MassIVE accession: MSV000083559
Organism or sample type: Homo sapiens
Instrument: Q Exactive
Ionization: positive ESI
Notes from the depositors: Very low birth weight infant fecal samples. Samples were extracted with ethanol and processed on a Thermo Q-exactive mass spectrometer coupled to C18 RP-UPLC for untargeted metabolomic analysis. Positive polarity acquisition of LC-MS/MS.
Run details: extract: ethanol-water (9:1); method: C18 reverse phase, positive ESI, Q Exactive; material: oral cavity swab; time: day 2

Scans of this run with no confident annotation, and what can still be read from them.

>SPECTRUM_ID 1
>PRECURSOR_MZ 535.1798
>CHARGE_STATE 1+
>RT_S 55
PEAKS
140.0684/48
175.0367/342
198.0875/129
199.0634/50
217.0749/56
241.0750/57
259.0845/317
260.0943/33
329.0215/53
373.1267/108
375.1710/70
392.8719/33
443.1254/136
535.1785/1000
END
Tentatively O=[N+]([O-])c1cn2c(n1)OC(COc1ccc(N3CCC(OCc4ccc(OC(F)(F)F)cc4)CC3)cc1)C2 (C25H25F3N4O6, [M+H]+). This scan alone may not settle the call. Confidence 0.58.
Annotated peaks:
140.0684 C5H9F3N+
373.1267 C19H16F3N4O+
535.1785 C25H26F3N4O6+ precursor
Structure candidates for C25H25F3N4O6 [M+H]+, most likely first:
O=[N+]([O-])c1cn2c(n1)OC(COc1ccc(N3CCC(OCc4ccc(OC(F)(F)F)cc4)CC3)cc1)C2 (0.58)
not listed (0.42)

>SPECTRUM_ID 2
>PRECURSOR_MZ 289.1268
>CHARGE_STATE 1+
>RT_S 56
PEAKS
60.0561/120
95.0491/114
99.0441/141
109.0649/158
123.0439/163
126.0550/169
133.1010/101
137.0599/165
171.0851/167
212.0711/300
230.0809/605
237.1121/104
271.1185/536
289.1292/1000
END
Precursor loses C6H12O6 to 109.0649. Formula: undetermined. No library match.

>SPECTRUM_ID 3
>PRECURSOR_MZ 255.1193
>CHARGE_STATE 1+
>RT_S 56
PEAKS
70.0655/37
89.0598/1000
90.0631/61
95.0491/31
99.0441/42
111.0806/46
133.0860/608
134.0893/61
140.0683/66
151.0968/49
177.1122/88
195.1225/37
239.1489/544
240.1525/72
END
Best ion formula, uncertain: C11H20NaO5+. This scan alone may not settle the call. Confidence 0.71.
Annotated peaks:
89.0598 C4H9O2+
99.0441 C5H7O2+
111.0806 C7H11O+
151.0968 C6H15O4+
177.1122 C8H17O4+ (C3H3NaO lost)

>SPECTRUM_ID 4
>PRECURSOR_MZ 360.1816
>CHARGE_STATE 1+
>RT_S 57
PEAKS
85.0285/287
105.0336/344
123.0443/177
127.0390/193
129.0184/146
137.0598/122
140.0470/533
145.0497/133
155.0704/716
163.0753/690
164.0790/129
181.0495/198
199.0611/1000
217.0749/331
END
Best ion formula, uncertain: C20H26NO5+. Confidence 0.81.
Annotated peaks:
85.0285 C4H5O2+
105.0336 C7H5O+
123.0443 C7H7O2+
127.0390 C6H7O3+
129.0184 C5H5O4+
137.0598 C8H9O2+
140.0470 C7H8O3+•
145.0497 C6H9O4+
155.0704 C8H11O3+
163.0753 C10H11O2+
181.0495 C9H9O4+
199.0611 C9H11O5+
Structure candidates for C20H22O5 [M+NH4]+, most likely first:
Di(propylene glycol) dibenzoate, CC(COCC(C)OC(=O)c1ccccc1)OC(=O)c1ccccc1 (0.30)
2-(2-benzoyloxypropoxy)propyl benzoate, CC(COC(=O)c1ccccc1)OCC(C)OC(=O)c1ccccc1 (0.10)
3-(3-benzoyloxypropoxy)propyl benzoate, O=C(OCCCOCCCOC(=O)c1ccccc1)c1ccccc1 (0.09)
2-(1-benzoyloxypropan-2-yloxy)propyl benzoate, CC(COC(=O)c1ccccc1)OC(C)COC(=O)c1ccccc1 (0.04)
not listed (0.47)

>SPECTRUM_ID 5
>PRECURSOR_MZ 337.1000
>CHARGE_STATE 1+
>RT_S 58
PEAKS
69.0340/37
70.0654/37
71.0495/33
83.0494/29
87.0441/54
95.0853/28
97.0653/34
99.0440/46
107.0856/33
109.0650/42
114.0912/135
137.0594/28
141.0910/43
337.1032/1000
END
Low-mass fragments fit 107.0856 C8H11+, 97.0653 C6H9O+, 95.0853 C7H11+, 87.0441 C4H7O2+, 71.0495 C4H7O+, 70.0654 C4H8N+, 69.0340 C4H5O+. Formula: undetermined. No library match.

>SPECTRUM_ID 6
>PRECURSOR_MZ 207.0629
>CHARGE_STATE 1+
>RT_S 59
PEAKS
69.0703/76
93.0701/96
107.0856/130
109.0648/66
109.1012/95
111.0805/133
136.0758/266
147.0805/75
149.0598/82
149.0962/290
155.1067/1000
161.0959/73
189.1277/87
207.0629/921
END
Best ion formula, uncertain: C9H12NaO4+. Some main peaks are unassigned, so the spectrum may be mixed.

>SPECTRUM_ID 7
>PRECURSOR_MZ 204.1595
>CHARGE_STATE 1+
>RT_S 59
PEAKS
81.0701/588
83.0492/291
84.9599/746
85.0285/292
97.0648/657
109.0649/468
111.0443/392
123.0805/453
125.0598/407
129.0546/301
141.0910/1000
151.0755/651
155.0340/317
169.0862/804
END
Formula: undetermined. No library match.

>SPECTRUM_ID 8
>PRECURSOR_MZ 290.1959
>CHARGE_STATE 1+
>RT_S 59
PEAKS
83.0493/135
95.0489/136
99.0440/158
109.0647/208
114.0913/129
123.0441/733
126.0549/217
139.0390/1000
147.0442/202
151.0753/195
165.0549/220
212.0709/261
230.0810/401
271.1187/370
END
Best ion formula, uncertain: C14H28NO5+. This scan alone may not settle the call. Confidence 0.90.
Annotated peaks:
83.0493 C5H7O+
95.0489 C6H7O+
99.0440 C5H7O2+
109.0647 C7H9O+
123.0441 C7H7O2+
139.0390 C7H7O3+
147.0442 C9H7O2+
151.0753 C9H11O2+

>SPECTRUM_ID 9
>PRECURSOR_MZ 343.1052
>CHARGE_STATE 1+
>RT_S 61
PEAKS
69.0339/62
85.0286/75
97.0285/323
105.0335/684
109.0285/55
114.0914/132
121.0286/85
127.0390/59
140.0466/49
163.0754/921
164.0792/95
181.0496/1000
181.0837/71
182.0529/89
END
[M+H-H2O]+ of C15H20O10; a weak lead is COc1cc(C(=O)OCC2OC(O)C(O)C(O)C2O)cc(OC)c1O or something close to it. Class: Tannins. Confidence 0.52.
Annotated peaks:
69.0339 C4H5O+
85.0286 C4H5O2+
97.0285 C5H5O2+
105.0335 C7H5O+
109.0285 C6H5O2+
121.0286 C7H5O2+
127.0390 C6H7O3+
163.0754 C10H11O2+
181.0496 C9H9O4+
Structure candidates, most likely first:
COc1cc(C(=O)OCC2OC(O)C(O)C(O)C2O)cc(OC)c1O as [M+H-H2O]+ (0.52)
Benzoic acid + 1O, 2MeO, O-Hex, COc1cc(C(=O)OC2OC(CO)C(O)C(O)C2O)cc(OC)c1O as [M+H-H2O]+ (0.09)
COc1cc2cc(OC)c1OC1OC(COC2=O)C(O)C(O)C1O as [M+H]+ (0.03)
not listed (0.36)

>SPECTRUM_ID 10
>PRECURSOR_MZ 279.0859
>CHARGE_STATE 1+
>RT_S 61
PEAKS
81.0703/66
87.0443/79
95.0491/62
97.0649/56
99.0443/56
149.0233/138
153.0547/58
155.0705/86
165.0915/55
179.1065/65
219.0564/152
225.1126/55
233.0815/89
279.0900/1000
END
Precursor loses CH2O2 to 233.0815. Low-mass fragments fit 87.0443 C4H7O2+, 81.0703 C6H9+. Formula: undetermined. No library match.

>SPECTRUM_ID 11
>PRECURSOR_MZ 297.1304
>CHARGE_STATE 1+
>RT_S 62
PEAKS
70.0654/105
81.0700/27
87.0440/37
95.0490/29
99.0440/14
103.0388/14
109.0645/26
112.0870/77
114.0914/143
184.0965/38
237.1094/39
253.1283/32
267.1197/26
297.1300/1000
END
Precursor loses CH2O to 267.1197, C2H4O2 to 237.1094. Low-mass fragments fit 103.0388 C4H7O3+, 87.0440 C4H7O2+, 81.0700 C6H9+, 70.0654 C4H8N+. Formula: undetermined. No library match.

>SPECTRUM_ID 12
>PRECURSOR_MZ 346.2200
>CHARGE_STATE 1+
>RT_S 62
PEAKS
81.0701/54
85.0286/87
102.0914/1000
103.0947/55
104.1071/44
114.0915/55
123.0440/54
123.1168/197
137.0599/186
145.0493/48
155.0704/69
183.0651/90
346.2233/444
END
Best ion formula, uncertain: C17H32NO6+. Confidence 0.53.
Annotated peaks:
81.0701 C6H9+
85.0286 C4H5O2+
102.0914 C5H12NO+
104.1071 C5H14NO+
114.0915 C6H12NO+
123.0440 C7H7O2+
123.1168 C9H15+
137.0599 C8H9O2+
145.0493 C6H9O4+
155.0704 C8H11O3+
183.0651 C9H11O4+
346.2233 C17H32NO6+ precursor

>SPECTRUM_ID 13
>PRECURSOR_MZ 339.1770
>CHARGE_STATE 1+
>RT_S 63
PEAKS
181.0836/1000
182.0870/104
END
Best ion formula, uncertain: C16H28NaO6+. Confidence 0.64.
Annotated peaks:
181.0836 C8H14NaO3+

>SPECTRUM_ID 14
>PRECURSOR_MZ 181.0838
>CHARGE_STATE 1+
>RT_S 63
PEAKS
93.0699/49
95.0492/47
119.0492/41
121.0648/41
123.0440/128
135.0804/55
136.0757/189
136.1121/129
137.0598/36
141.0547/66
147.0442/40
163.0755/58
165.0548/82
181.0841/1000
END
Best ion formula, uncertain: C8H14NaO3+. This scan alone may not settle the call.

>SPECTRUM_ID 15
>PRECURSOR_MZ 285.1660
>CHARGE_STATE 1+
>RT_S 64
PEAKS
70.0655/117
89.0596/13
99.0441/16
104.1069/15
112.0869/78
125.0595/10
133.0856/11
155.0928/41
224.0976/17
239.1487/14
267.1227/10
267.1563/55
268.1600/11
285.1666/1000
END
Precursor loses H2O to 267.1563. Low-mass fragments fit 104.1069 C5H14NO+, 89.0596 C4H9O2+, 70.0655 C4H8N+. Formula: undetermined. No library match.
